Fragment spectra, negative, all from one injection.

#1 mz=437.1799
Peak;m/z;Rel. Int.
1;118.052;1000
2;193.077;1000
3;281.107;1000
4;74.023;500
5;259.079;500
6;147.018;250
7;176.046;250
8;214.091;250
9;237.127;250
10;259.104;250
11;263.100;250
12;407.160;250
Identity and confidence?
By mass alone: 74.023 C2H4NO2-. Formula: undetermined. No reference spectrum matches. Elutes at 5.9 min.

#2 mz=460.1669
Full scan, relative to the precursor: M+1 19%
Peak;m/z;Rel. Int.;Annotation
1;118.052;1000;C4H8NO3-
2;74.025;132;C2H4NO2-
3;341.109;95;C12H21O11-
4;179.053;73;
5;89.025;50;C3H5O3-
6;179.068;34;
7;119.034;27;
8;113.026;20;
9;161.044;20;
What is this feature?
Best ion formula, uncertain: C16H30NO14-. Elutes at 5.9 min.

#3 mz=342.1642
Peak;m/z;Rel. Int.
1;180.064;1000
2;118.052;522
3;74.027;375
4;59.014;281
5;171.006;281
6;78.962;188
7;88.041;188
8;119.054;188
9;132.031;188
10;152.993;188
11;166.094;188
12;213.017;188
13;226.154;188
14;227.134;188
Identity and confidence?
By mass alone: 88.041 C3H6NO2-, 59.014 C2H3O2-. Formula: undetermined. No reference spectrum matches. The spectrum may be mixed. Elutes at 5.9 min.

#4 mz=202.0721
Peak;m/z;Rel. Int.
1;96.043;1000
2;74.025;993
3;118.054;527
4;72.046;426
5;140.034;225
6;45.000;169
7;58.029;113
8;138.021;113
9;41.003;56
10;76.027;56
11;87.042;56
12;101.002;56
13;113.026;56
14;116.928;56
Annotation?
By mass alone: 74.025 C2H4NO2-, 72.046 C3H6NO-, 58.029 C2H4NO-, 41.003 C2HO-. Formula: undetermined. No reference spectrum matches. The spectrum may be mixed. Elutes at 5.9 min.

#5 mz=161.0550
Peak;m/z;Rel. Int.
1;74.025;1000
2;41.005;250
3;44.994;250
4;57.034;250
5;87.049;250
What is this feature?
By mass alone: 74.025 C2H4NO2-, 57.034 C3H5O-. Formula: undetermined. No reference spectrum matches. Elutes at 5.9 min.

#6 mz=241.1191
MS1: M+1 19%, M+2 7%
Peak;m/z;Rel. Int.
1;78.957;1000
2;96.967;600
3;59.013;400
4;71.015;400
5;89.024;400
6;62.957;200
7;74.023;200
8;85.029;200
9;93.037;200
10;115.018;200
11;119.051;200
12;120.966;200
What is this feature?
By mass alone: 89.024 C3H5O3-, 74.023 C2H4NO2-, 59.013 C2H3O2-. Formula: undetermined. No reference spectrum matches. Elutes at 5.9 min.

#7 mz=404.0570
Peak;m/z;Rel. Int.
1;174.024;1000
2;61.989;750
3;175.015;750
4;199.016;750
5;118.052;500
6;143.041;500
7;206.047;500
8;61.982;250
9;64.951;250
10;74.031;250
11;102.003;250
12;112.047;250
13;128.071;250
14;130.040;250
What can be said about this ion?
Ranked ion formulas (unconfirmed): C17H14N3O7S- (score 0.39, explains 92%). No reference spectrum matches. Elutes at 5.9 min.

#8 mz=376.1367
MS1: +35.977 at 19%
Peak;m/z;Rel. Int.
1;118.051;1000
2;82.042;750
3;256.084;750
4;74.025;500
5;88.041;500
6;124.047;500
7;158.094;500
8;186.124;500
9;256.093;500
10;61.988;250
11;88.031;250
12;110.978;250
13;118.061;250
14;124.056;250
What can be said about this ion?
By mass alone: 118.051 C4H8NO3-, 88.041 C3H6NO2-, 74.025 C2H4NO2-. Formula: undetermined. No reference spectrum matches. Elutes at 5.9 min.

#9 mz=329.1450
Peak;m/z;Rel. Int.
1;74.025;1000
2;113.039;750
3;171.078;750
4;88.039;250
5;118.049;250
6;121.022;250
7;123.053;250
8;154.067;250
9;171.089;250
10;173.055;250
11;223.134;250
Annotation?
By mass alone: 173.055 C6H9N2O4-, 74.025 C2H4NO2-. Formula: undetermined. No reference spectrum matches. Elutes at 5.9 min.

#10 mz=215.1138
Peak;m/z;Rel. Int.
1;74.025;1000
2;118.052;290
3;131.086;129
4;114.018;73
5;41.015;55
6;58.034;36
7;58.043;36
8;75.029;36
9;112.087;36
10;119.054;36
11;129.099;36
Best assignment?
By mass alone: 114.018 C4H4NO3-, 74.025 C2H4NO2-. Formula: undetermined. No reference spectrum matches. Elutes at 5.9 min.

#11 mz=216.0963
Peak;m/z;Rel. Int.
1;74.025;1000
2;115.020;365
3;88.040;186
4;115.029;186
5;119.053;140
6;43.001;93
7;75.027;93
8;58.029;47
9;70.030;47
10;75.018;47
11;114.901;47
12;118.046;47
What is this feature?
By mass alone: 88.040 C3H6NO2-, 74.025 C2H4NO2-. Formula: undetermined. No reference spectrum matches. The spectrum may be mixed. Elutes at 5.9 min.

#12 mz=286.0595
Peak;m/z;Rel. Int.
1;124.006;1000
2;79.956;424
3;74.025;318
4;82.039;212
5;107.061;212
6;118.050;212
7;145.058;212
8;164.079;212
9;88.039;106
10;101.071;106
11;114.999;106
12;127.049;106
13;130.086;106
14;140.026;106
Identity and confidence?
Precursor loses C6H10O5 to 124.006. By mass alone: 118.050 C4H8NO3-, 101.071 C4H9N2O-, 74.025 C2H4NO2-. Formula: undetermined. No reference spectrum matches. Elutes at 5.9 min.

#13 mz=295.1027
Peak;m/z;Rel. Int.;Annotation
1;154.058;1000;
2;74.027;200;
3;128.032;200;
4;200.055;200;
5;87.007;100;
6;93.046;100;C5H5N2-
7;108.054;100;
8;118.054;100;
9;126.063;100;
10;137.039;100;
11;58.028;50;
12;71.014;50;C3H3O2-
13;72.009;50;C2H2NO2-
14;73.008;50;
What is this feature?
Best ion formula, uncertain: C12H15N4O5-. This scan alone may not settle the call. Elutes at 5.9 min.

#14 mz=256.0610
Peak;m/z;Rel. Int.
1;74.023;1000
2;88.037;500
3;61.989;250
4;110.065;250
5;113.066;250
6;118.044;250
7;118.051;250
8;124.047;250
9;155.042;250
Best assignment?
Best ion formula, uncertain: C8H15ClNO6-. This ion alone may not settle the call. The spectrum may be mixed. Elutes at 6.0 min.

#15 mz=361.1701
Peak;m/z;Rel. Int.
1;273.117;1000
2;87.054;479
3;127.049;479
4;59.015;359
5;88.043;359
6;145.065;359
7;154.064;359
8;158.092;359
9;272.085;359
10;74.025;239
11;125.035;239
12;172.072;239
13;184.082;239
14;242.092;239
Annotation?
Precursor loses C8H13NO5 to 158.092. By mass alone: 74.025 C2H4NO2-, 59.015 C2H3O2-. Formula: undetermined. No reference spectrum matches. Elutes at 5.9 min.

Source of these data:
Sample origin: Homo sapiens
Acquired on: ABI Sciex 6600 TripleTOF
Material: Cultured cells
Strain: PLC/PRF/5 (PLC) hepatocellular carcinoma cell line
Genotype: circLARP2 knockout
Run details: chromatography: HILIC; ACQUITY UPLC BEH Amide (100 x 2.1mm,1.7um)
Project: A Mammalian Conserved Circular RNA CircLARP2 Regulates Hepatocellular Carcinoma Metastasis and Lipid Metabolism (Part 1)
